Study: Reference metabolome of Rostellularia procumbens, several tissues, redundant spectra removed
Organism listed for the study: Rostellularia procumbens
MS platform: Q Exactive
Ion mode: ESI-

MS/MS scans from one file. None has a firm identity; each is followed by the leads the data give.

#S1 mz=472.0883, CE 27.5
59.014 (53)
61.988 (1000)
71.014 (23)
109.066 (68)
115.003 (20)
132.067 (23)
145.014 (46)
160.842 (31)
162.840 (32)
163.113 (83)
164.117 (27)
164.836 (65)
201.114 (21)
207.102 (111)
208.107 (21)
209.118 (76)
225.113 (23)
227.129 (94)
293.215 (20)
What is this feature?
Small ions: 163.113 C11H15O-, 109.066 C7H9O-, 59.014 C2H3O2-. No formula scored well. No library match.

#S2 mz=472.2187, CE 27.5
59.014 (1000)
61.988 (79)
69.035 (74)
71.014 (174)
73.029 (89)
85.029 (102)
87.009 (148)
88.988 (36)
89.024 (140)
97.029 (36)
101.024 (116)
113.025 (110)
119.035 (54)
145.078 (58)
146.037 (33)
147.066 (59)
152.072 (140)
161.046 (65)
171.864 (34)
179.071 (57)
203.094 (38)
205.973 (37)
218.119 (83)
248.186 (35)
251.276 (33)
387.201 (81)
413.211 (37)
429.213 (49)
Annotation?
Small ions: 161.046 C6H9O5-, 152.072 C8H10NO2-, 145.078 C9H9N2-, 119.035 C4H7O4-, 113.025 C5H5O3-, 101.024 C4H5O3-, 89.024 C3H5O3-, 87.009 C3H3O3-, 85.029 C4H5O2-, 73.029 C3H5O2-, 71.014 C3H3O2-, 69.035 C4H5O-, 59.014 C2H3O2-. No formula scored well. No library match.

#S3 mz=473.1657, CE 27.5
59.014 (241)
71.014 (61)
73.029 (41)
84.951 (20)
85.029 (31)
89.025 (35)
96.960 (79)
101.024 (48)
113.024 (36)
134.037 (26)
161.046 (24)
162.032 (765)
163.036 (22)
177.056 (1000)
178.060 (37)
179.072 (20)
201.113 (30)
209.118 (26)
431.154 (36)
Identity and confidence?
Likely formula C21H30O12 ([M-H]-, ion C21H29O12-). Estimated probability 0.86.
Annotated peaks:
- m/z 177.056 C10H9O3-
- m/z 162.032 C9H6O3-•
- m/z 101.024 C4H5O3-
- m/z 73.029 C3H5O2-
- m/z 71.014 C3H3O2-
- m/z 59.014 C2H3O2-

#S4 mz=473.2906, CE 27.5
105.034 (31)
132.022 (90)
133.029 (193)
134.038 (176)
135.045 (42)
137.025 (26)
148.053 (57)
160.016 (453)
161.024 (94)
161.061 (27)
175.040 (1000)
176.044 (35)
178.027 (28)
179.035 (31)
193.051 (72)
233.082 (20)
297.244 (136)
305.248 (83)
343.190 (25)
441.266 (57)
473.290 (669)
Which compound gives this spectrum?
[M-H]- of C28H42O6; a weak lead is COc1cc(C=CC(=O)OCCCCCCCCC=CCCCCCCCC(=O)O)ccc1O or something close to it. Class: Cinnamic acids and derivatives. Estimated probability 0.53.
Annotated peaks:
- m/z 473.290 precursor
- m/z 441.266 C27H37O5- (CH4O lost)
- m/z 297.244 C18H33O3-
- m/z 193.051 C10H9O4-
- m/z 175.040 C10H7O3-
- m/z 161.024 C9H5O3-
- m/z 135.045 C8H7O2-
- m/z 134.038 C8H6O2-•
- m/z 133.029 C8H5O2-
Possible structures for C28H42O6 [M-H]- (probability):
- COc1cc(C=CC(=O)OCCCCCCCCC=CCCCCCCCC(=O)O)ccc1O 0.53
- COC(=O)C=CCCCCCCCCCCCCCCOC(=O)C=Cc1ccc(O)c(OC)c1 0.10
- none of these 0.37

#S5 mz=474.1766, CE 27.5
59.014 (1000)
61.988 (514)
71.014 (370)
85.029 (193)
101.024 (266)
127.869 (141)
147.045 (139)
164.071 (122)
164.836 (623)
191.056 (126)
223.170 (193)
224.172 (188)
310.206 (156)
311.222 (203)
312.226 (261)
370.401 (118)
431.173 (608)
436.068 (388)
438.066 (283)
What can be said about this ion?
Tentative composition C24H28NO9-. Estimated probability 0.79.
Annotated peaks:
- m/z 431.173 C23H27O8- (HNCO lost)
- m/z 223.170 C14H23O2-
- m/z 191.056 C7H11O6-
- m/z 164.071 C9H10NO2-
- m/z 147.045 C9H7O2-
- m/z 101.024 C4H5O3-
- m/z 85.029 C4H5O2-
- m/z 71.014 C3H3O2-
- m/z 59.014 C2H3O2-

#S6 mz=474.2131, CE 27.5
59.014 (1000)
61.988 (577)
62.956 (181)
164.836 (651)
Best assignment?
Tentative composition C25H32NO8-. Estimated probability 0.78.
Annotated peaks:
- m/z 59.014 C2H3O2-

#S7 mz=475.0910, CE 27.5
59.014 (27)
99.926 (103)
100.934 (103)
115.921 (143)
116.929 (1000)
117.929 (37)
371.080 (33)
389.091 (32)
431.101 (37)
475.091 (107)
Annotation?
Likely inorganic or metal-containing ion. Estimated probability 0.80.

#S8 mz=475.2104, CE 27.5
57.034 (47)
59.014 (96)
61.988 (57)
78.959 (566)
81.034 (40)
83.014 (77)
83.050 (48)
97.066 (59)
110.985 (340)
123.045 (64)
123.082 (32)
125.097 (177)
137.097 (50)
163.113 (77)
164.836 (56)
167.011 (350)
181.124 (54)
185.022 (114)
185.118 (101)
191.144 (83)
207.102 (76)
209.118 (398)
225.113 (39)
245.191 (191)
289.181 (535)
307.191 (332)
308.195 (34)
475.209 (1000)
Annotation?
Tentative composition C22H36O9P-. Estimated probability 0.77.
Annotated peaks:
- m/z 475.209 precursor
- m/z 307.191 C18H27O4-
- m/z 289.181 C18H25O3-
- m/z 245.191 C17H25O-
- m/z 225.113 C12H17O4-
- m/z 209.118 C12H17O3-
- m/z 207.102 C12H15O3-
- m/z 191.144 C13H19O-
- m/z 185.118 C10H17O3-
- m/z 185.022 C4H10O6P-
- m/z 181.124 C11H17O2-
- m/z 167.011 C4H8O5P-
- m/z 163.113 C11H15O-
- m/z 137.097 C9H13O-
- m/z 125.097 C8H13O-
- m/z 123.082 C8H11O-
- m/z 123.045 C7H7O2-
- m/z 110.985 CH4O4P-
- m/z 97.066 C6H9O-
- m/z 83.050 C5H7O-
- m/z 83.014 C4H3O2-
- m/z 81.034 C5H5O-
- m/z 78.959 O3P-
- m/z 59.014 C2H3O2-
- m/z 57.034 C3H5O-

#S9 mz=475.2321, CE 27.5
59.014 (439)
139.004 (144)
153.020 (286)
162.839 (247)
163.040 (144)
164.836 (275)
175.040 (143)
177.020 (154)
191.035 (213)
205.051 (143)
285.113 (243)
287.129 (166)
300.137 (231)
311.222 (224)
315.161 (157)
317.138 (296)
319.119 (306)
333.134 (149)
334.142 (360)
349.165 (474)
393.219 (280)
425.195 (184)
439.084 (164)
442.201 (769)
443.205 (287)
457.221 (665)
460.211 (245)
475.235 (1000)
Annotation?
Precursor loses H2O to 457.221. Small ions: 59.014 C2H3O2-. No formula scored well. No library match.

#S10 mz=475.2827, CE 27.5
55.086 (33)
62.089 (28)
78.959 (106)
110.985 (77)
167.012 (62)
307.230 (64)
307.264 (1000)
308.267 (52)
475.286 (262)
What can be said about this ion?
Likely formula C24H45O7P ([M-H]-, ion C24H44O7P-). Estimated probability 0.81.
Annotated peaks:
- m/z 475.286 precursor
- m/z 307.264 C20H35O2-
- m/z 167.012 C4H8O5P-
- m/z 110.985 CH4O4P-
- m/z 78.959 O3P-
Possible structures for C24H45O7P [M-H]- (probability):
- CCCCCC=CCC=CCCCCCCCCCC(=O)OCC(O)COP(=O)(O)OC (in silico) 0.13
- none of these 0.87

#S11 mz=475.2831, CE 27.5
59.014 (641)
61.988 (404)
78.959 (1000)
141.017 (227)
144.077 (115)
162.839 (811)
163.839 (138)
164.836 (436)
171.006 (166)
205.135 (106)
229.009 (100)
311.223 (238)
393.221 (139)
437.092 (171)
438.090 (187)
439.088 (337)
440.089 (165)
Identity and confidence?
Tentative composition C24H44O7P-. Much of the strong signal is not assigned to this ion.

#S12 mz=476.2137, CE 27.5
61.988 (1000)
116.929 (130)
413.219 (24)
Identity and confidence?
Tentative composition C21H34NO11-. Estimated probability 0.51.

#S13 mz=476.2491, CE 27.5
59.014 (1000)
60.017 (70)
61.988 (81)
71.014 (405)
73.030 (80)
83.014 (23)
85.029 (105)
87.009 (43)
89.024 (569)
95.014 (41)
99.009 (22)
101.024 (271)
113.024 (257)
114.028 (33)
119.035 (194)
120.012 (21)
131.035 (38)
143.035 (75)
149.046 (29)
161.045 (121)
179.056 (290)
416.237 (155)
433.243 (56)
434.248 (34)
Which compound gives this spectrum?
Small ions: 143.035 C6H7O4-, 119.035 C4H7O4-, 113.024 C5H5O3-, 101.024 C4H5O3-, 89.024 C3H5O3-, 85.029 C4H5O2-, 73.030 C3H5O2-, 71.014 C3H3O2-, 59.014 C2H3O2-. Formula candidates: C22H38NO10-, score 0.28. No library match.

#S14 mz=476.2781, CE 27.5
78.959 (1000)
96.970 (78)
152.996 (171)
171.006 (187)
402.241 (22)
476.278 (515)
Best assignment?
Likely GP-NAE 18:2, CCCCCC=CCC=CCCCCCCCC(=O)NCCOP(=O)(O)OCC(O)CO or a close isomer (C23H44NO7P, [M-H]-). Class: Glycerophospholipids. Estimated probability 0.78.
Annotated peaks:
- m/z 476.278 precursor
- m/z 171.006 C3H8O6P-
- m/z 152.996 C3H6O5P-
- m/z 96.970 H2O4P-
- m/z 78.959 O3P-
Possible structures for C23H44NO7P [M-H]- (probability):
- GP-NAE 18:2, CCCCCC=CCC=CCCCCCCCC(=O)NCCOP(=O)(O)OCC(O)CO 0.78
- none of these 0.22

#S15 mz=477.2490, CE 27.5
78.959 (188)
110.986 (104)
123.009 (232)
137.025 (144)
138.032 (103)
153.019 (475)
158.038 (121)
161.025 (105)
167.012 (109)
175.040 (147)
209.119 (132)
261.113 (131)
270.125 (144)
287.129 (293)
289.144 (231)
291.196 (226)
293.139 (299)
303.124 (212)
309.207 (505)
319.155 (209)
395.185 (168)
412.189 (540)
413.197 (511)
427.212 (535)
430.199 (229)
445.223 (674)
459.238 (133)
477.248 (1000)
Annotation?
Likely formula C26H38O8 ([M-H]-, ion C26H37O8-). Estimated probability 0.85.
Annotated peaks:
- m/z 477.248 precursor
- m/z 459.238 C26H35O7- (H2O lost)
- m/z 445.223 C25H33O7- (CH4O lost)
- m/z 430.199 C24H30O7-•
- m/z 427.212 C25H31O6- (CH6O2 lost)
- m/z 413.197 C24H29O6- (C2H8O2 lost)
- m/z 412.189 C24H28O6-•
- m/z 319.155 C18H23O5-
- m/z 309.207 C18H29O4-
- m/z 303.124 C17H19O5-
- m/z 287.129 C17H19O4-
- m/z 261.113 C15H17O4-
- m/z 209.119 C12H17O3-
- m/z 175.040 C10H7O3-
- m/z 161.025 C9H5O3-
- m/z 158.038 C10H6O2-•
- m/z 153.019 C7H5O4-
- m/z 138.032 C7H6O3-•
- m/z 137.025 C7H5O3-
